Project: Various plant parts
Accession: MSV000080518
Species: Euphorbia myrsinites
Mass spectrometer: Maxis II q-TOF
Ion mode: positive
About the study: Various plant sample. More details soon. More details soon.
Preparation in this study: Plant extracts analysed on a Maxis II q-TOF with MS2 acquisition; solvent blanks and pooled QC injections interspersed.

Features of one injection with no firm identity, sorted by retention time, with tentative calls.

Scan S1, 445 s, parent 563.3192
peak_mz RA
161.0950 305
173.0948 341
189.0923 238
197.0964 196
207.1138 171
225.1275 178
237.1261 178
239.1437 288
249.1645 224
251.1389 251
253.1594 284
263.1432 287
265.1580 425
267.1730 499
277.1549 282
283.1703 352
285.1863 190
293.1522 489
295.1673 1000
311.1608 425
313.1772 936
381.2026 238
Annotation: No confident formula. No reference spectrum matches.

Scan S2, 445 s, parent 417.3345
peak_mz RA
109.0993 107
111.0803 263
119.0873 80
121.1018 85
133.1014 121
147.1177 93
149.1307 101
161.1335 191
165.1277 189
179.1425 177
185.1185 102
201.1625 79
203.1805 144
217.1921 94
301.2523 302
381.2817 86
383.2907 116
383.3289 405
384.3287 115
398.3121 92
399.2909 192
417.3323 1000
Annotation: Ion formula probably C27H45O3+. Another ion of the same compound would help confirm this.

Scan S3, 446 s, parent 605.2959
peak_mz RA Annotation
173.0975 897
191.1054 171 C12H15O2+
223.1113 223 C16H15O+
235.1491 181
237.1253 325 C17H17O+
239.1437 552
249.1198 238
251.1451 314
253.1543 168
261.1273 209 C19H17O+
263.1410 297 C19H19O+
265.1621 218 C12H25O6+
267.1403 242
279.1403 1000
281.1537 581 C19H21O2+
291.1371 181 C20H19O2+
293.1508 262 C20H21O2+
297.1538 382 C12H25O8+
309.1476 741 C20H21O3+
310.1534 175
327.1592 335 C20H23O4+
369.1738 207 C15H29O10+
Annotation: Likely formula C32H44O11 ([M+H]+, ion C32H45O11+).

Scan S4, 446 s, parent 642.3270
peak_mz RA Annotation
124.0392 1000
161.0947 136 C11H13O+
189.1300 133
195.1172 240
207.1172 149
209.1353 198
235.1538 104 C11H23O5+
237.1617 194 C18H21+
249.1631 213 C19H21+
251.1790 295 C19H23+
255.1753 107
267.1762 324
269.1871 233 C19H25O+
279.1724 502 C20H23O+
297.1843 890 C20H25O2+
309.1852 102 C21H25O2+
315.1934 215 C20H27O3+
371.2183 115 C23H31O4+
385.2383 102 C27H31NO+•
420.2147 140 C26H30NO4+
480.2346 112 C28H34NO6+
554.2798 136
Annotation: Ion formula probably C35H48NO10+.

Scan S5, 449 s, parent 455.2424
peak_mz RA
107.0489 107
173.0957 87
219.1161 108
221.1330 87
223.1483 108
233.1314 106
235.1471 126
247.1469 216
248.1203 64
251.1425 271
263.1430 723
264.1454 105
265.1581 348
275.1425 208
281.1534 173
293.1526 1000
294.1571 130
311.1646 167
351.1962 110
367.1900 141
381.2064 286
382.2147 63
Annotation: Low-mass fragments fit 107.0489 C7H7O+. Ranked ion formulas (unconfirmed): C28H31N4O2+ 0.20. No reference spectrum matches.

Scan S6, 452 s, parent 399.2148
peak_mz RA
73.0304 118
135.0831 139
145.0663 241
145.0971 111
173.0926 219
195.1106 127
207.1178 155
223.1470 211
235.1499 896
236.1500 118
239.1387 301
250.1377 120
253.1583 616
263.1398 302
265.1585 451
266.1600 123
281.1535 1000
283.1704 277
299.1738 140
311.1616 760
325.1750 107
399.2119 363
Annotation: Ion formula probably C24H31O5+.

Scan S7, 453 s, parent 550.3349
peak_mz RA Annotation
173.0938 74
195.1193 70
209.1345 86
211.1142 187
213.1260 128 C15H17O+
223.1099 91 C16H15O+
223.1492 79
237.1277 68 C17H17O+
239.1765 60
241.1185 65
251.1772 222 C19H23+
269.1906 287
279.1721 962 C20H23O+
280.1753 132
297.1850 1000 C20H25O2+
298.1859 134
315.1931 95 C20H27O3+
347.1854 74 C20H27O5+
367.2198 64
427.2503 59
445.2568 779 C26H37O6+
446.2664 129 C29H36NO3+
Annotation: Likely formula C30H44O8 ([M+NH4]+, ion C30H48NO8+). Likely class: Prenol lipids.
Ranked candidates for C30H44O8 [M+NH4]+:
Caseargrewiin a, C=CC(=C)CCC1(C)C(C)CC(OC)C23C(=CC(OC(=O)CC(C)C)CC12)C(OC(C)=O)OC3OC(C)=O (0.07)
C=CC(C)=CCC1(C)C(C)CC(O)C23C(=CC(OC(=O)CCCCC)CC12)C(OC(C)=O)OC3OC(C)=O (0.06)
not listed (0.87)

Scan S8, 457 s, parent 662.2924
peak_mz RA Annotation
88.0755 1000 C4H10NO+
124.0404 212
125.0966 38
133.1021 65
146.0261 108
178.0839 47 C8H13NNaO2+
195.1174 47
225.1282 48
225.1594 42
237.1668 88
253.1588 45 C18H21O+
267.1749 102
295.1705 297
313.1778 83
418.1969 87
552.2537 64
566.2811 42
574.2405 125
588.2612 227
589.2416 40
602.2707 66 C33H41NNaO8+ (C2H4O2 lost)
662.2885 915 precursor
Annotation: Likely formula C35H45NO10 ([M+Na]+, ion C35H45NNaO10+). Another ion of the same compound would help confirm this.

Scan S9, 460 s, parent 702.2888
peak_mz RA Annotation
105.0329 613 C7H5O+ benzoyl
106.0294 190
124.0388 473 C6H6NO2+ (*OC(=O)c1cccnc1)
173.0941 356
221.1338 142
227.1998 354 C14H27O2+
235.1482 470 C18H19+
247.1526 342 C12H23O5+
249.1639 427 C19H21+
259.1482 176 C20H19+
265.1563 378 C19H21O+
277.1604 649
295.1706 424
307.1638 108
369.1811 1000 C26H25O2+
370.1804 157 C25H24NO2+
400.1906 157 C26H26NO3+
418.1997 204 C26H28NO4+
429.2049 164 C28H29O4+
460.2152 98 C21H34NO10+
520.2256 179 C37H30NO2+
642.2738 178
Annotation: [M+H]+ of C39H43NO11, probably C=C(C)C1C=CC(OC(=O)c2ccccc2)C23COC(C)(C(OC(=O)c4cccnc4)C4(OC(C)=O)CC(C)C(OC(C)=O)C4C2OC(C)=O)C13.
Ranked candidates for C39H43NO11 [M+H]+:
C=C(C)C1C=CC(OC(=O)c2ccccc2)C23COC(C)(C(OC(=O)c4cccnc4)C4(OC(C)=O)CC(C)C(OC(C)=O)C4C2OC(C)=O)C13 (0.84)
not listed (0.16)

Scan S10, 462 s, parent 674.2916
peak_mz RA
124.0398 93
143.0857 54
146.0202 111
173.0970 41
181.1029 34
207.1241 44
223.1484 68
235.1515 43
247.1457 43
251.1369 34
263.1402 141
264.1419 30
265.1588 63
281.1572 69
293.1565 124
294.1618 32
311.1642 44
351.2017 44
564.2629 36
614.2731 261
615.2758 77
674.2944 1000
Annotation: Low-mass fragments fit 143.0857 C11H11+. No confident formula. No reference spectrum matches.

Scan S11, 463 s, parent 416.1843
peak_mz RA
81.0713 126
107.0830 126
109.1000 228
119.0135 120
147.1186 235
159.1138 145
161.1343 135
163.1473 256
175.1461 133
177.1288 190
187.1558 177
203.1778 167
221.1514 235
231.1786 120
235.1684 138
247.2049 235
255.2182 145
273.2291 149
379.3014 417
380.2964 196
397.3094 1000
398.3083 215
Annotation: Low-mass fragments fit 163.1473 C12H19+, 109.1000 C8H13+. No confident formula. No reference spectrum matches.

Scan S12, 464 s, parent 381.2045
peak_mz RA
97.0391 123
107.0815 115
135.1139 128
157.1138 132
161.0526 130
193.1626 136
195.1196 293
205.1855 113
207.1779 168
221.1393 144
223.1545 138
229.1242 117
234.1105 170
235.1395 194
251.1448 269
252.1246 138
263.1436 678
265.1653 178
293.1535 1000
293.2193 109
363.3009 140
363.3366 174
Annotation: Ion formula probably C24H29O4+. This scan alone may not settle the call.

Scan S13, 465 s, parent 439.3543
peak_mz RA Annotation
107.0855 14 C8H11+
109.1004 69 C8H13+
121.0984 15
135.1155 26 C10H15+
137.1306 19
145.1024 15
147.1161 19 C11H15+
149.0945 13 C10H13O+
163.1461 17
177.1617 13
189.1604 16
193.1597 19
205.1892 16
217.1937 13 C16H25+
221.1515 23 C14H21O2+
223.1660 17
235.1729 31
287.2046 13
329.2433 15
339.2657 16 C24H35O+
421.3434 112 C30H45O+ (H2O lost)
439.3567 1000 precursor
Annotation: Ion formula probably C30H47O2+.

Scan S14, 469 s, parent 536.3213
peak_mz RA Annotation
107.0454 127
161.1314 497
173.0966 133
209.1315 586 C16H17+
211.1089 94
213.1270 138 C15H17O+
225.1265 146 C16H17O+
227.1419 210 C16H19O+
237.1287 125
251.1784 455 C19H23+
255.1373 120 C17H19O2+
255.1691 100
269.1882 506 C19H25O+
279.1724 495 C20H23O+
297.1826 1000 C20H25O2+
298.1868 173
315.1956 449 C20H27O3+
316.1988 113
371.2196 160 C23H31O4+
385.2319 153
459.2691 178
519.2975 206
Annotation: Ion formula probably C29H46NO8+.
Ranked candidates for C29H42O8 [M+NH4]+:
CC(=O)OC1C2C(OC(=O)CC(C)C)C(C)CC2(OC(C)=O)C(=O)C(C)=CC2C(CCC13CO3)C2(C)C (0.20)
caseamemebrol A, C=CC(C)=CCC1(C)C(C)CC(O)C23C(=CC(OC(=O)C(C)CC)CC12)C(OC(C)=O)OC3OC(C)=O (0.11)
C=CC(=C)CCC1(C)C(C)CC(O)C23C(=CC(OC(=O)CC(C)C)CC12)C(OC(C)=O)OC3OC(C)=O (0.04)
Caseargrewins l, C=CC(C)=CCC1(C)C(C)CC(O)C23C(=CC(OC(=O)CC(C)C)CC12)C(OC(C)=O)OC3OC(C)=O (0.03)
not listed (0.62)

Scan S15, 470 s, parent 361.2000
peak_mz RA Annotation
123.1171 39
149.0596 32
163.0407 24
179.0662 21
191.0739 32
195.1755 27
205.0487 80 C11H9O4+
205.0820 62
207.0649 63 C11H11O4+
249.1134 24
255.1014 27
255.1713 40
283.1682 82 C19H23O2+ (C2H6O3 lost)
301.1796 691 C19H25O3+ (C2H4O2 lost)
302.1835 102
302.2112 23
311.1651 213
312.1635 24
329.1743 1000 C20H25O4+ (CH4O lost)
330.1741 109
345.2063 29
361.2013 164 precursor
Annotation: Likely formula C21H28O5 ([M+H]+, ion C21H29O5+).

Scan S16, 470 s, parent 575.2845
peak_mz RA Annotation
131.0854 99 C10H11+
221.1299 155
223.1469 156 C17H19+
235.1486 141
237.1621 97 C18H21+
247.1513 155
249.1302 127
251.1428 307 C18H19O+
263.1418 621 C19H19O+
265.1568 379 C19H21O+
275.1401 134 C20H19O+
279.1393 115
281.1526 125 C19H21O2+
283.1679 124 C19H23O2+
293.1535 1000 C20H21O2+
294.1562 132
311.1643 275 C20H23O3+
313.1811 268
314.1881 88
353.1750 181 C22H25O4+
367.1884 170 C23H27O4+
381.2052 120 C24H29O4+
Annotation: Ion formula probably C31H43O10+. Another ion of the same compound would help confirm this.

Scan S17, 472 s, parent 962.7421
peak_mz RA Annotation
231.1736 59 C16H23O+
249.1839 175 C16H25O2+
437.3383 159 C30H45O2+
438.3412 31
455.3502 1000 C30H47O3+
456.3530 228
473.3594 119 C30H49O4+
Annotation: Ion formula probably C60H100NO8+. Another ion of the same compound would help confirm this.

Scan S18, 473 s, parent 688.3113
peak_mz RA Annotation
105.0327 54 C7H5O+
106.0277 194 C6H4NO+
124.0390 433 C6H6NO2+
133.0993 78
135.0801 51 C9H11O+
159.0823 52
161.0975 72
173.0962 103 C12H13O+
175.1110 271 C12H15O+
203.1057 78 C13H15O2+
216.1051 69
235.1474 105 C18H19+
237.1668 47
247.1462 72 C19H19+
249.1643 77
253.1575 84 C18H21O+
265.1545 80
267.1740 63 C19H23O+
277.1585 95 C20H21O+
295.1690 222 C20H23O2+
418.1984 88 C26H28NO4+
688.3089 1000 precursor
Annotation: Ion formula probably C39H46NO10+.

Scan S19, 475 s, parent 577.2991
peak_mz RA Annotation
133.1009 264
181.0988 81
195.1169 180 C15H15+
209.1326 82 C16H17+
211.1118 93 C15H15O+
225.1284 99
225.1629 104 C17H21+
237.1637 239 C18H21+
249.1627 109 C19H21+
253.1579 413 C18H21O+
265.1583 162 C19H21O+
267.1737 509 C19H23O+
277.1591 176 C20H21O+
285.1839 115 C19H25O2+
295.1689 1000 C20H23O2+
296.1716 125
313.1796 306 C20H25O3+
327.1923 107 C21H27O3+
355.1883 175 C22H27O4+
383.2229 121
443.2396 107 C26H35O6+
503.2664 80
Annotation: Ion formula probably C31H45O10+.

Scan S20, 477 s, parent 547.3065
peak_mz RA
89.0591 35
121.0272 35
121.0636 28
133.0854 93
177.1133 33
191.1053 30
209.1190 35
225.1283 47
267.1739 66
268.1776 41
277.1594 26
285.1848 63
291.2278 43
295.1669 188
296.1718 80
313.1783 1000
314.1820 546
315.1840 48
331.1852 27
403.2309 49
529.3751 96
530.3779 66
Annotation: Ion formula probably C30H44NO8+. The selected precursor is its M+1 isotope peak.

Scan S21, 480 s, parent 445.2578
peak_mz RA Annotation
107.0485 47 C7H7O+
107.0844 30
135.1161 73 C10H15+
173.1316 49 C13H17+
175.1114 36
189.1268 83 C13H17O+
209.1325 64 C16H17+
241.1578 38
241.1927 37
251.1784 275 C19H23+
252.1822 41
269.1887 1000 C19H25O+
270.1916 157
279.1728 134 C20H23O+
297.1829 264 C20H25O2+
298.1873 43
315.1912 39
357.2398 161 C23H33O3+ (C3H4O3 lost)
358.2440 30
385.2353 47 C24H33O4+ (C2H4O2 lost)
427.2473 36
445.2571 47 precursor
Annotation: Likely formula C26H36O6 ([M+H]+, ion C26H37O6+).

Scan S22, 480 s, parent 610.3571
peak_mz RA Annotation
107.0476 82
161.0946 55 C11H13O+
189.1261 53 C13H17O+
209.1302 102
223.1105 66 C16H15O+
235.1343 84
237.1281 138
241.1216 57 C16H17O2+
251.1776 214 C19H23+
269.1878 260 C19H25O+
279.1722 694 C20H23O+
280.1752 68
297.1837 1000 C20H25O2+
298.1874 122
315.1930 167 C20H27O3+
339.1939 132
357.2008 111
367.2234 100
385.2350 123 C24H33O4+
445.2541 129 C26H37O6+
505.2767 289 C28H41O8+
575.3174 169 C32H47O9+ (H2O + NH3 lost)
Annotation: Likely formula C32H48O10 ([M+NH4]+, ion C32H52NO10+).
